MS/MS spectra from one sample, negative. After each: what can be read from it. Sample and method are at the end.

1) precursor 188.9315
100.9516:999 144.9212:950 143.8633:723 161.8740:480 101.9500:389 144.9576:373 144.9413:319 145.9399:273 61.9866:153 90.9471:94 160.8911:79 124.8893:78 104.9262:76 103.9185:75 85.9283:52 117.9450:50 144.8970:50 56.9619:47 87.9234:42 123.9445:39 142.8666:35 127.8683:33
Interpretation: Likely inorganic or metal-containing ion. Confidence 0.80. The spectrum may be mixed. It comes off at 5.9 min. Collision energy 30.

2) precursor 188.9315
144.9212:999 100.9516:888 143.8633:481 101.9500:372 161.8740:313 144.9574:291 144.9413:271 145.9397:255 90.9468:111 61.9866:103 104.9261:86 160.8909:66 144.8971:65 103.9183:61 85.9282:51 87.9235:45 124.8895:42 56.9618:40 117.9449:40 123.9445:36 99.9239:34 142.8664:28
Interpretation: Likely inorganic or metal-containing ion. Confidence 0.80. The spectrum may be mixed. It comes off at 6.6 min. Collision energy 30.

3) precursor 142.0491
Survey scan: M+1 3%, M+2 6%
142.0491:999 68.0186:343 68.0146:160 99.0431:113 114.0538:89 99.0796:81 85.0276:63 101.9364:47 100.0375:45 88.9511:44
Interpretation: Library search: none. Formula: undetermined. Precursor loses CO to 114.0538, C2H2O to 100.0375, HNCO to 99.0431. It comes off at 6.9 min. Collision energy 30.

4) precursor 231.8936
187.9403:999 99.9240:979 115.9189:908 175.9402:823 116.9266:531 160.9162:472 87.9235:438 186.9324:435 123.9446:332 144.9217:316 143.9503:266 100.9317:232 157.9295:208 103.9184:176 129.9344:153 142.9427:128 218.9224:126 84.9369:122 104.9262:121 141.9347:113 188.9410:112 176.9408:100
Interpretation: Likely inorganic or metal-containing ion. Confidence 0.80. The spectrum may be mixed. It comes off at 6.0 min. Collision energy 30.

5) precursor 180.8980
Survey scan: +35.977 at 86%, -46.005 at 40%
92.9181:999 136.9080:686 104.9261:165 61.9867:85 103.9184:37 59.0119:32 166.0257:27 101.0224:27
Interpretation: Likely inorganic or metal-containing ion. Confidence 0.80. It comes off at 6.4 min. Collision energy 30.

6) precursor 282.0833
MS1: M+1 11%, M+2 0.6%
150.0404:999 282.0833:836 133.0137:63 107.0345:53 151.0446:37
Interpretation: Fragment formulas: 133.0137 C4H5O5-, 107.0345 C3H7O4-. [M-H]- of C10H13N5O5; best candidate, uncertain: Guanosine, Nc1nc2c(ncn2C2OC(CO)C(O)C2O)c(=O)[nH]1. Likely class: Purine nucleosides. Confidence 0.55. It comes off at 6.2 min. Collision energy 30.
Possible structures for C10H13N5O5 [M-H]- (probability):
  Guanosine, Nc1nc2c(ncn2C2OC(CO)C(O)C2O)c(=O)[nH]1 0.55
  Crotonoside, Nc1nc(O)nc2c1ncn2C1OC(CO)C(O)C1O 0.06
  other 0.39

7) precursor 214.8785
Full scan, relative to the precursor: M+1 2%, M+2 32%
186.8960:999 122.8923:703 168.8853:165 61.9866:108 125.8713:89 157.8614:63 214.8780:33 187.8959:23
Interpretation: Likely inorganic or metal-containing ion. Confidence 0.80. It comes off at 6.5 min. Collision energy 30.

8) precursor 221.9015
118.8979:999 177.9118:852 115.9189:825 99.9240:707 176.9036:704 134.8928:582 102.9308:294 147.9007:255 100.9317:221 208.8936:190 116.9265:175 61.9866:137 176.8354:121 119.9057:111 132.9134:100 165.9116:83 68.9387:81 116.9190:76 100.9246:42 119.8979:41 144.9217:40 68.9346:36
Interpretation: Likely inorganic or metal-containing ion. Confidence 0.80. It comes off at 6.2 min. Collision energy 30.

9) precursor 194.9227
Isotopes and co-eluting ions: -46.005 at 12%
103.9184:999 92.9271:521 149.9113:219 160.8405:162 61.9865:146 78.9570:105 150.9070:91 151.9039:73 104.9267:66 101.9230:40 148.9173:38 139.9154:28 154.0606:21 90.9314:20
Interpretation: Likely inorganic or metal-containing ion. Confidence 0.80. It comes off at 6.4 min. Collision energy 30.

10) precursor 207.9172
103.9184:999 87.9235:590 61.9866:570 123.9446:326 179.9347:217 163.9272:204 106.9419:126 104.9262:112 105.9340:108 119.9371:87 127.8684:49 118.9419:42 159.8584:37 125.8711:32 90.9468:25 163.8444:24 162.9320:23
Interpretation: Likely inorganic or metal-containing ion. Confidence 0.80. The spectrum may be mixed. It comes off at 6.0 min. Collision energy 30.

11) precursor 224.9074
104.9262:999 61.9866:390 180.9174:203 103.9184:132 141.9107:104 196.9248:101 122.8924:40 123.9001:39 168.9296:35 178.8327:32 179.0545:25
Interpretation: Likely inorganic or metal-containing ion. Confidence 0.80. It comes off at 6.6 min. Collision energy 30.

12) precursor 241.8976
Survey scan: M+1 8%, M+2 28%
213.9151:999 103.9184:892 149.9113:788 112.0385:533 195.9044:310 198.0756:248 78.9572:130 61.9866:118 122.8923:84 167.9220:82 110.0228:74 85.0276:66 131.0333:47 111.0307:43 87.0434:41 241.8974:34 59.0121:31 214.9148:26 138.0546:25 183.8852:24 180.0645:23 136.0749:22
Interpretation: Likely inorganic or metal-containing ion. A better scan would help confirm this. Confidence 0.78. It comes off at 6.7 min. Collision energy 30.

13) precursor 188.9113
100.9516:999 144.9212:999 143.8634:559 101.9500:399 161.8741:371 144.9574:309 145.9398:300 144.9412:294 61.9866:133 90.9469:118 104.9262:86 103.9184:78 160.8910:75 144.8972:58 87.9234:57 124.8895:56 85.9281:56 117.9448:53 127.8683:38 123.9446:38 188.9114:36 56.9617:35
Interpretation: Likely inorganic or metal-containing ion. Confidence 0.80. The spectrum may be mixed. It comes off at 6.0 min. Collision energy 30.

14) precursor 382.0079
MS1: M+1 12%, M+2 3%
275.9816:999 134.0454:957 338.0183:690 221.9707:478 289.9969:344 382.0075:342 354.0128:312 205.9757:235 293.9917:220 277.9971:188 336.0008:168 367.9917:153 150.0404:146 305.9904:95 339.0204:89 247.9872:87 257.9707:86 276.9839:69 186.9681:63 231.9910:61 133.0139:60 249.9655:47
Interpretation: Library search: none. Formula: undetermined. Precursor loses CO to 354.0128, CO2 to 338.0183, CH2O2 to 336.0008, C6H8O6 to 205.9757. It comes off at 6.2 min. Collision energy 30.

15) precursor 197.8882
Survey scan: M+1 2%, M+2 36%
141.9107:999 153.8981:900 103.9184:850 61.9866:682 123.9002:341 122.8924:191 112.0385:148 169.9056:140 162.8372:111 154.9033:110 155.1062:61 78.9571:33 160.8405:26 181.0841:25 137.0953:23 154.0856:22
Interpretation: Likely inorganic or metal-containing ion. Confidence 0.80. It comes off at 6.8 min. Collision energy 30.

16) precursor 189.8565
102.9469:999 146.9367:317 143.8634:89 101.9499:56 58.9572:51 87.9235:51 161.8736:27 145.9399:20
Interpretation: Likely inorganic or metal-containing ion. Confidence 0.80. It comes off at 6.5 min. Collision energy 30.

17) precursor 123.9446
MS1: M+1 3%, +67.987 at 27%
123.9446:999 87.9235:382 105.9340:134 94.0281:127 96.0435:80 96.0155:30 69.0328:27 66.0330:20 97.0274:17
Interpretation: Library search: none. Formula: undetermined. Precursor loses H2O to 105.9340, 2 H2O to 87.9235. It comes off at 6.3 min. Collision energy 30.

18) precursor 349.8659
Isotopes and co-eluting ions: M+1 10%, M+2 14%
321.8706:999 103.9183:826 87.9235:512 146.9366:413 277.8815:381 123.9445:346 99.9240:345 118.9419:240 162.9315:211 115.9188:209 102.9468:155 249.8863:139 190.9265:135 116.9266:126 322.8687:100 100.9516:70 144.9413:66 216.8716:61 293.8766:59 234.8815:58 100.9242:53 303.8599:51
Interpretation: Likely inorganic or metal-containing ion. Confidence 0.80. It comes off at 6.9 min. Collision energy 30.

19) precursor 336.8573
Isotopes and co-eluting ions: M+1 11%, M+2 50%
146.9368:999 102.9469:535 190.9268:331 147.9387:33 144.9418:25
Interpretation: Likely inorganic or metal-containing ion. Confidence 0.80. It comes off at 6.7 min. Collision energy 30.

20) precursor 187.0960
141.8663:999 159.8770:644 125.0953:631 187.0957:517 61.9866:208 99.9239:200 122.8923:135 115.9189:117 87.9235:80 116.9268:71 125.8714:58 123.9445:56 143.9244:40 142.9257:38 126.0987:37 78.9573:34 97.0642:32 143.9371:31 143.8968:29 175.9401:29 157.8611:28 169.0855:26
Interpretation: Tentative composition C9H15O4-. Some main peaks are unassigned, so the spectrum may be mixed. The spectrum may be mixed. It comes off at 6.5 min. Collision energy 30.

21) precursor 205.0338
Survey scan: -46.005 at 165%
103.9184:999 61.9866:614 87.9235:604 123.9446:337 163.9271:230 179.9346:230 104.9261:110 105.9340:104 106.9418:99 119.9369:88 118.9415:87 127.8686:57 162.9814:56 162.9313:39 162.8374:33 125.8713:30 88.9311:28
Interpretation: Likely inorganic or metal-containing ion. Confidence 0.65. It comes off at 6.3 min. Collision energy 30.

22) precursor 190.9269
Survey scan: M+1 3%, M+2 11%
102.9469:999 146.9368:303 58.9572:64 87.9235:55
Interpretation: Likely inorganic or metal-containing ion. Confidence 0.80. It comes off at 6.3 min. Collision energy 30.

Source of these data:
Organism or sample type: Homo sapiens
Treatment: nicotinamide 10 mM for 6 h, then pyruvate deprivation
Method: negative mode, HSS T3 reversed phase
Material: colorectal cancer cells
Strain: RKO
Genotype: SIRT3 knockdown (shSIRT3)
Time: 72 h pyruvate deprivation
Data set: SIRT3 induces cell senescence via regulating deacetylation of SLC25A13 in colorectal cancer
